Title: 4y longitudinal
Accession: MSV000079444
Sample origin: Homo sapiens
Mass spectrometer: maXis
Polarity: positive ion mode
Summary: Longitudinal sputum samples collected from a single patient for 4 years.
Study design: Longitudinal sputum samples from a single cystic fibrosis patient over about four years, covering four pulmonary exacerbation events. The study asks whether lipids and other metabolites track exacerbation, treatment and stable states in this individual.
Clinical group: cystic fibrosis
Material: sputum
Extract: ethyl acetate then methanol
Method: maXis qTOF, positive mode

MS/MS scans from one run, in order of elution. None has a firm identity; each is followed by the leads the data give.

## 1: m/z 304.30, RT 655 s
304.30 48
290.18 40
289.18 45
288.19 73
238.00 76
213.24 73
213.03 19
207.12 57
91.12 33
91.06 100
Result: Ion formula probably C21H38N+. This scan alone may not settle the call.

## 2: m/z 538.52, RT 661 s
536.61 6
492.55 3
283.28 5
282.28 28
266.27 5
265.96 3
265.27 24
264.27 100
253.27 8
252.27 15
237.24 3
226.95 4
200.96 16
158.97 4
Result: Ion formula probably C34H68NO3+. This scan alone may not settle the call.

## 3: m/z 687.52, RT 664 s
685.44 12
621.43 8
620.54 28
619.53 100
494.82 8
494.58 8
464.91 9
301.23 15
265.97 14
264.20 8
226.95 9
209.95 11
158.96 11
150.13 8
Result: Reads as inorganic or metal-containing ion. Estimated probability 0.65.

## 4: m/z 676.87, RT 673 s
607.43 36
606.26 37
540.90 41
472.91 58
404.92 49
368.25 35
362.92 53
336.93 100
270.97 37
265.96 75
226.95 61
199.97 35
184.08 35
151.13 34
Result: Reads as inorganic or metal-containing ion. Estimated probability 0.65.

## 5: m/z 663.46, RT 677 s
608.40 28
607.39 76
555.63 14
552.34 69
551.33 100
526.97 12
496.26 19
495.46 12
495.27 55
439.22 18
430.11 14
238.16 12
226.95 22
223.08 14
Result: Composition C42H64O4P+; not identified further.

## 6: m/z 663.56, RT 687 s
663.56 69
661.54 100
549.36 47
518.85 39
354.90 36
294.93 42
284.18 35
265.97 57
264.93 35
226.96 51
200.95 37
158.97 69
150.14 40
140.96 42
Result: Reads as inorganic or metal-containing ion. Estimated probability 0.65.

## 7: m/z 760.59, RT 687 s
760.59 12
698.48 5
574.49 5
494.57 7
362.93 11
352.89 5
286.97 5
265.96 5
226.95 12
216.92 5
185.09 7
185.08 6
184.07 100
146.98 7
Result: Composition C42H83NO8P+; not identified further.

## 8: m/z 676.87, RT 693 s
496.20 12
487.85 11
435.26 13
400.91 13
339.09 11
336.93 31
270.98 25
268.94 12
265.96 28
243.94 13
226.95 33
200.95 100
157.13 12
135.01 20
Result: Reads as inorganic or metal-containing ion. Estimated probability 0.65.

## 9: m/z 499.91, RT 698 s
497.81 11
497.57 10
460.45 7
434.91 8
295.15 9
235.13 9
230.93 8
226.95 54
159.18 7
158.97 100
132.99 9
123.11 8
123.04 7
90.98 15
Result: Reads as inorganic or metal-containing ion. Estimated probability 0.65.

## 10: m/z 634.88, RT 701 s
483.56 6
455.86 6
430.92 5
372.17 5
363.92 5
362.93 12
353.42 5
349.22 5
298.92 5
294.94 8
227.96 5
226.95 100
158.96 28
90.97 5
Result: Reads as inorganic or metal-containing ion. Estimated probability 0.65.

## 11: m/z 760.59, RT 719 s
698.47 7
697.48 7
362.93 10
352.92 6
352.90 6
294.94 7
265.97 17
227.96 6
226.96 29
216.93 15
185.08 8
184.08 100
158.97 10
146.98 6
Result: Probably PC 34:1, C42H82NO8P, as [M+H]+. Estimated probability 0.89.

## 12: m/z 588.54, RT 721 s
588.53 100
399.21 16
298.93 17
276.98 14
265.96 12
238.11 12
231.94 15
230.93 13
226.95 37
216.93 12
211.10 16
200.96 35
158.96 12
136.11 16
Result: Reads as inorganic or metal-containing ion. Estimated probability 0.65.

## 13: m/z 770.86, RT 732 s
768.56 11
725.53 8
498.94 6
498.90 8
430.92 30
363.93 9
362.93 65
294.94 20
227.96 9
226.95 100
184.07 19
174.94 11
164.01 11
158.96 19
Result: Likely salt cluster ion: C11H7O18F6Na10+. This scan alone may not settle the call. Estimated probability 0.88.

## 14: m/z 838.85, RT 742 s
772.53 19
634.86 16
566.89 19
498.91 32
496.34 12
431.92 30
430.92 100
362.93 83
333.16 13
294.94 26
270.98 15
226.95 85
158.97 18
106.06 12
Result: Likely salt cluster ion: C12H12O24Na13+. This scan alone may not settle the call. Estimated probability 0.68.

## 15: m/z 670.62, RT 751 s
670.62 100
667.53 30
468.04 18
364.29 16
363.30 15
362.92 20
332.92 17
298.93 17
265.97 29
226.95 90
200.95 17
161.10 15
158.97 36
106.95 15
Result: Reads as inorganic or metal-containing ion. Estimated probability 0.65.

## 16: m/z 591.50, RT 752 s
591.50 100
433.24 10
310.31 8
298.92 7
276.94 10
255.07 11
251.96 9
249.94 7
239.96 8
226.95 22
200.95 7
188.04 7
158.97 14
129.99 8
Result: Reads as inorganic or metal-containing ion. Estimated probability 0.65.

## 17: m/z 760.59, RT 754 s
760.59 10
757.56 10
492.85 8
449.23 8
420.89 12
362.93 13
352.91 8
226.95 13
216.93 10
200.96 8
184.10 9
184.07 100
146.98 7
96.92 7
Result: Ion formula probably C42H83NO8P+.

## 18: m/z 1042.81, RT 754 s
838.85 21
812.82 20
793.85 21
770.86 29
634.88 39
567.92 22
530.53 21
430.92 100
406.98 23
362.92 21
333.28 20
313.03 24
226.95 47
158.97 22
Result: Ion formula probably C64H109NNaO8+. Another ion of the same compound would help confirm this.

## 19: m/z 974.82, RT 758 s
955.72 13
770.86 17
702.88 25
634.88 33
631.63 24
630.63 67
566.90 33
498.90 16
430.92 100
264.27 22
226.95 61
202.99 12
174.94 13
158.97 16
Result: Ion formula probably C63H108NO6+.

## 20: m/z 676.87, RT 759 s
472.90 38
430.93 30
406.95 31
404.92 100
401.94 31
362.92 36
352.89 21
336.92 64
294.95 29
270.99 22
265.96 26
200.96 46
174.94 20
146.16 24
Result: Reads as inorganic or metal-containing ion. Estimated probability 0.65.

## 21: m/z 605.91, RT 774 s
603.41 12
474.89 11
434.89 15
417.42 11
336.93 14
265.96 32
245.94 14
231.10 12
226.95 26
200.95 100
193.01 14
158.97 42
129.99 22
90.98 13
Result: Reads as inorganic or metal-containing ion. Estimated probability 0.65.

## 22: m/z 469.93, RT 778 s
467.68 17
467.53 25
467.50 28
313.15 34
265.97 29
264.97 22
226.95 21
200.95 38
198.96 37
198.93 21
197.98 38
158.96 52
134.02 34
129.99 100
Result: Reads as inorganic or metal-containing ion. Estimated probability 0.65.

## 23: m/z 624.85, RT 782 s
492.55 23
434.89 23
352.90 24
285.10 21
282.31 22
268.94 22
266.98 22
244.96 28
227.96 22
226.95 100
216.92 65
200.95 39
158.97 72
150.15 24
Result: Reads as inorganic or metal-containing ion. Estimated probability 0.65.

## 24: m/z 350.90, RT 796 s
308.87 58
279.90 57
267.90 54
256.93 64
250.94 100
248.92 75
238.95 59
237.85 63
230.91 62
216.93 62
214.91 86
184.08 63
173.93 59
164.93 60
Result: Reads as inorganic or metal-containing ion. Estimated probability 0.65.

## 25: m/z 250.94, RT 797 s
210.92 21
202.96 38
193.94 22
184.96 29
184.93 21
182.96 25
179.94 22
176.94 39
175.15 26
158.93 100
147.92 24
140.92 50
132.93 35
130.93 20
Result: Reads as inorganic or metal-containing ion. Estimated probability 0.65.

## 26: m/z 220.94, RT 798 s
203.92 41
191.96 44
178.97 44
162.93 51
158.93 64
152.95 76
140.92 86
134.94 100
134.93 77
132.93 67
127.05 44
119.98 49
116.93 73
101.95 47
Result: Reads as inorganic or metal-containing ion. Estimated probability 0.65.

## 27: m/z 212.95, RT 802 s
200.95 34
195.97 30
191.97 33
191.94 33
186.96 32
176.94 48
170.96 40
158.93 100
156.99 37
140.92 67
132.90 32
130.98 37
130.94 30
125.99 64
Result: Reads as inorganic or metal-containing ion. Estimated probability 0.65.

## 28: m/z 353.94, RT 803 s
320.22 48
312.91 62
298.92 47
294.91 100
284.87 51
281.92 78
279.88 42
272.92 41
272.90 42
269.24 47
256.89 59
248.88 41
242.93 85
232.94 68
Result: Reads as inorganic or metal-containing ion. Estimated probability 0.65.

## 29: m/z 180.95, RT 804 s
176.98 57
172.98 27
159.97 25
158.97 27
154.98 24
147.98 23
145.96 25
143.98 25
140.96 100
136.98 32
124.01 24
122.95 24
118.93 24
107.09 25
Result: Reads as inorganic or metal-containing ion. Estimated probability 0.65.
